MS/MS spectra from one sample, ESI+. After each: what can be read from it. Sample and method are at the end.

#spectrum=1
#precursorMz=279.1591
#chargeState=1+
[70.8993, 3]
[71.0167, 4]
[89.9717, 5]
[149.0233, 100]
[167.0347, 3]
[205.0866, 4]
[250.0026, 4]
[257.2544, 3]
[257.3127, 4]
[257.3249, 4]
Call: Ion C16H23O4+, likely [M+H]+ of C16H22O4; structure open. Class: Benzene and substituted derivatives. Elutes at 2619 s.
Assigned peaks: 149.0233 C8H5O3+; 205.0866 C12H13O3+
Structure candidates for C16H22O4 [M+H]+, most likely first: Dibutyl phthalate, CCCCOC(=O)c1ccccc1C(=O)OCCCC: 30%; none of these: 70%

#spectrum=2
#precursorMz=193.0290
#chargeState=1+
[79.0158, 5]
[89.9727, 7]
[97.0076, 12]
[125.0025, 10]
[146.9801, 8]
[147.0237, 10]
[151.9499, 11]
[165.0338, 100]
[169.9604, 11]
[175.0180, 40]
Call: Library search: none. No formula scored well. Mass differences fit H2O to 175.0180, CO to 165.0338, CH2O2 to 147.0237. Elutes at 2583 s.

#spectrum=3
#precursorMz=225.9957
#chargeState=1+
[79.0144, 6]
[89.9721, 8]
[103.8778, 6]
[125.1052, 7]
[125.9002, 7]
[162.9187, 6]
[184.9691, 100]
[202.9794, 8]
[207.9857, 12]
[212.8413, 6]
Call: Likely iron adduct ion: FeC11H8NO+. Elutes at 2630 s.

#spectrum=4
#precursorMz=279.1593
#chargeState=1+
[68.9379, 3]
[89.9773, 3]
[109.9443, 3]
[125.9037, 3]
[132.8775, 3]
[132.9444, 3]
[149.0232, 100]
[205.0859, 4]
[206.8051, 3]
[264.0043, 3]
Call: Tentatively Dibutyl phthalate, CCCCOC(=O)c1ccccc1C(=O)OCCCC or a related isomer (C16H22O4, [M+H]+). Elutes at 2490 s.
Assigned peaks: 149.0232 C8H5O3+; 205.0859 C12H13O3+
Structure candidates for C16H22O4 [M+H]+, most likely first: Dibutyl phthalate, CCCCOC(=O)c1ccccc1C(=O)OCCCC: 43%; none of these: 57%

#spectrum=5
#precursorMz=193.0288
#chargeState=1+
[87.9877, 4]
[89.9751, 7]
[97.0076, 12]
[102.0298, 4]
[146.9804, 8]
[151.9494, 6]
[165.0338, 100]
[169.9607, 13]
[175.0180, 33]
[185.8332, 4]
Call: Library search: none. Tentative formulas, best first: C5H9N2O4S+, score 0.10. Mass differences fit H2O to 175.0180, CO to 165.0338. Elutes at 2527 s.

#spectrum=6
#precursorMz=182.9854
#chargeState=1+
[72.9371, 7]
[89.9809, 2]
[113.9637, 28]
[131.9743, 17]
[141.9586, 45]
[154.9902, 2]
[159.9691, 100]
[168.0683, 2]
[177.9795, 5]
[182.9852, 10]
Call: Likely inorganic or metal-containing ion. Elutes at 2453 s.

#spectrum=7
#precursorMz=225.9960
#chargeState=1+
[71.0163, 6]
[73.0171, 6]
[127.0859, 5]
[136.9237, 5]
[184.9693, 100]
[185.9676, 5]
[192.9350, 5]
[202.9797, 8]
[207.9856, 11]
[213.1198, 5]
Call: Likely iron adduct ion: FeC11H8NO+. Elutes at 2527 s.

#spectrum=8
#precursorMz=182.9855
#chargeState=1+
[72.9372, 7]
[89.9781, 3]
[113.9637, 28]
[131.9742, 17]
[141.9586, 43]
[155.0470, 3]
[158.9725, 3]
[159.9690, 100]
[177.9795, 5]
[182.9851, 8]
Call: Likely inorganic or metal-containing ion. Elutes at 2483 s.

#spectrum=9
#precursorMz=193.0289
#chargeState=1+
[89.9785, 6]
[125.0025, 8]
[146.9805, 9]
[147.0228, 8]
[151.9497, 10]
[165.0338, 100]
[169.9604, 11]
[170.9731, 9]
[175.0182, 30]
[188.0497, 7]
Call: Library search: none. No formula scored well. Mass differences fit H2O to 175.0182, CO to 165.0338. Elutes at 2480 s.

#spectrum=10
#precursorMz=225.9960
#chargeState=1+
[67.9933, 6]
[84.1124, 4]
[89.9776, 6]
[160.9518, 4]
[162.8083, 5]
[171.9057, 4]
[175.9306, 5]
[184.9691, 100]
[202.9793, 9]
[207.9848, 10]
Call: Likely iron adduct ion: FeC11H8NO+. Elutes at 2484 s.

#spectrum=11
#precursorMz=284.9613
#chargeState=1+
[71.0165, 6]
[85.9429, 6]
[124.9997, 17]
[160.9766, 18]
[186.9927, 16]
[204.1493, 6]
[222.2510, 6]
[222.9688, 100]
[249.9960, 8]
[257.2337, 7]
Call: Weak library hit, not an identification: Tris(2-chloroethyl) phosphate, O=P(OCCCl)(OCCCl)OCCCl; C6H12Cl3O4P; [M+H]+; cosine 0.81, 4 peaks. No formula scored well. Elutes at 2607 s.

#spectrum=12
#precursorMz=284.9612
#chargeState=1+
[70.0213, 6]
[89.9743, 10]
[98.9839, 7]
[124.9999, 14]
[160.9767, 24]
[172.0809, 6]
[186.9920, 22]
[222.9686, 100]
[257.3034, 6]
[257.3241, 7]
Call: Tentatively Tris(2-chloroethyl) phosphate, O=P(OCCCl)(OCCCl)OCCCl (C6H12Cl3O4P, [M+H]+). Elutes at 2533 s.
Structure candidates for C6H12Cl3O4P [M+H]+, most likely first: Tris(2-chloroethyl) phosphate, O=P(OCCCl)(OCCCl)OCCCl: 66%; none of these: 34%

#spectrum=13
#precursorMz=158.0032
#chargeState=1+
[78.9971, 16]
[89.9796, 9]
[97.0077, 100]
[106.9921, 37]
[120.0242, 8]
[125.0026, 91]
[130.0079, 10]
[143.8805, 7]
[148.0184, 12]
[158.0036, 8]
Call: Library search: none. No formula scored well. Mass differences fit CO to 130.0079. Elutes at 2465 s.

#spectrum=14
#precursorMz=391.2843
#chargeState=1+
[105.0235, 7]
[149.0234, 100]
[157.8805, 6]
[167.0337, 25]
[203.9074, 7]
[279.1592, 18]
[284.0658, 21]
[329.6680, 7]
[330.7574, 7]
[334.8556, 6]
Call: Tentative composition C24H39O4+. Class: Benzene and substituted derivatives. Elutes at 2559 s.
Assigned peaks: 149.0234 C8H5O3+; 167.0337 C8H7O4+; 279.1592 C16H23O4+

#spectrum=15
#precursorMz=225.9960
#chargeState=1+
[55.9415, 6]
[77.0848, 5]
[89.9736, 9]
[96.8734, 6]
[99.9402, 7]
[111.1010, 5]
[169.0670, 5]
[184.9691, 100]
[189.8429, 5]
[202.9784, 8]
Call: Likely iron adduct ion: FeC11H8NO+. Elutes at 2601 s.

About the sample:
Organism or sample type: Rhodococcus erythropolis
Run details: strain: KRD175
Title: Awakening ancient polar Actinobacteria: diversity, evolution and specialized metabolite potential
MassIVE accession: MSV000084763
